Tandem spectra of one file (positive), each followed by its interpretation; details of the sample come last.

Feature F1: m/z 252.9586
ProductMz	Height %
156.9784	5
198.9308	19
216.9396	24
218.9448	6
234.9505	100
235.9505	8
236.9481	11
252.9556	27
Reads as inorganic or metal-containing ion. (p = 0.80). Retention time: 1.4 min.

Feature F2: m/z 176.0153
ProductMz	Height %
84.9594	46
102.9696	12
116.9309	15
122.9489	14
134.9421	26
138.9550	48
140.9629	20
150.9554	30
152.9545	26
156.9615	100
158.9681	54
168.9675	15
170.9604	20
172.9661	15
Reads as inorganic or metal-containing ion. (p = 0.80). Retention time: 1.7 min.

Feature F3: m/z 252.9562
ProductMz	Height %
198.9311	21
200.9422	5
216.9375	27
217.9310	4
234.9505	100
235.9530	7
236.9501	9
Reads as inorganic or metal-containing ion. (p = 0.80). Retention time: 1.7 min.

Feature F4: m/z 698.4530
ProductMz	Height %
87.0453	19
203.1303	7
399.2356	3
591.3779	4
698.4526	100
Reads as siloxane background ion. This scan alone may not settle the call. (p = 0.93). Retention time: 9.8 min.

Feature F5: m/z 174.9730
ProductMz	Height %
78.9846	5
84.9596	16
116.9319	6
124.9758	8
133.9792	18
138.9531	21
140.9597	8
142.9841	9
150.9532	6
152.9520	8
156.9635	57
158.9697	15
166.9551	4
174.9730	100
Reads as inorganic or metal-containing ion. (p = 0.80). Retention time: 1.9 min.

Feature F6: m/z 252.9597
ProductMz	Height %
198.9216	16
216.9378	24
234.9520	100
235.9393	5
Reads as inorganic or metal-containing ion. (p = 0.80). Retention time: 2.3 min.

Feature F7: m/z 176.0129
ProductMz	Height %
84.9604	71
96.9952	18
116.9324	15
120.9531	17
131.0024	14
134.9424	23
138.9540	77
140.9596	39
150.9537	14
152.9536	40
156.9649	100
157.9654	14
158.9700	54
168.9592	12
Reads as inorganic or metal-containing ion. (p = 0.80). Retention time: 1.8 min.

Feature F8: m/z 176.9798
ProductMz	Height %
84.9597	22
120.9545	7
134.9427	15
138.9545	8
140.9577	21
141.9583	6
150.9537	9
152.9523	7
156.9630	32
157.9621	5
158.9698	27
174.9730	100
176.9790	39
Reads as inorganic or metal-containing ion. (p = 0.80). Retention time: 1.4 min.

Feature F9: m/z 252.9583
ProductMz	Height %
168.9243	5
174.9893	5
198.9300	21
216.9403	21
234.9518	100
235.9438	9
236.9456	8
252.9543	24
Reads as inorganic or metal-containing ion. (p = 0.80). Retention time: 0.3 min.

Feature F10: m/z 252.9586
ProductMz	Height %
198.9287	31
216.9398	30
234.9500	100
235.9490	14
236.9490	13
Reads as inorganic or metal-containing ion. (p = 0.80). Retention time: 0.9 min.

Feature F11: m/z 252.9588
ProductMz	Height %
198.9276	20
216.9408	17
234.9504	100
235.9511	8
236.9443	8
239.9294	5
Reads as inorganic or metal-containing ion. (p = 0.80). Retention time: 2.8 min.

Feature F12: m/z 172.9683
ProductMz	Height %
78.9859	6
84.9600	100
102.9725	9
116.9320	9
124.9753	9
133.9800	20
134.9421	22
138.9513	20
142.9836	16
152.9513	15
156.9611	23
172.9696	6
Reads as inorganic or metal-containing ion. (p = 0.80). Retention time: 0.1 min.

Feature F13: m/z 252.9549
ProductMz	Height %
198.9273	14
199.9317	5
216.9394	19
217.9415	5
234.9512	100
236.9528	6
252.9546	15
Reads as inorganic or metal-containing ion. (p = 0.80). Retention time: 1.3 min.

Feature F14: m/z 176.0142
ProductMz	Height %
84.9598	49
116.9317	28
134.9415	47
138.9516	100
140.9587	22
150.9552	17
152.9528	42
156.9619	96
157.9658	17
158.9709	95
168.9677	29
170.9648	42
Reads as inorganic or metal-containing ion. (p = 0.80). Retention time: 0.1 min.

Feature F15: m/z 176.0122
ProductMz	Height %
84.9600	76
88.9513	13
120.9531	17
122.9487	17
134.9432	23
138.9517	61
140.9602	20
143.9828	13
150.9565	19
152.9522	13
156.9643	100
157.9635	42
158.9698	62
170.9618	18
Reads as inorganic or metal-containing ion. (p = 0.80). Retention time: 1.2 min.

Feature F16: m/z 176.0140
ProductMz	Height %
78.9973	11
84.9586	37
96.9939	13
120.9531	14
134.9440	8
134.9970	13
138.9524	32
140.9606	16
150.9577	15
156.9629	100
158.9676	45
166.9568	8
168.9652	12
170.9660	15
Reads as inorganic or metal-containing ion. (p = 0.80). Retention time: 2.4 min.

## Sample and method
Instrument: maXis
Sample metadata: run type: blank; method: C18 reversed-phase UHPLC, positive mode, maXis Impact
Study: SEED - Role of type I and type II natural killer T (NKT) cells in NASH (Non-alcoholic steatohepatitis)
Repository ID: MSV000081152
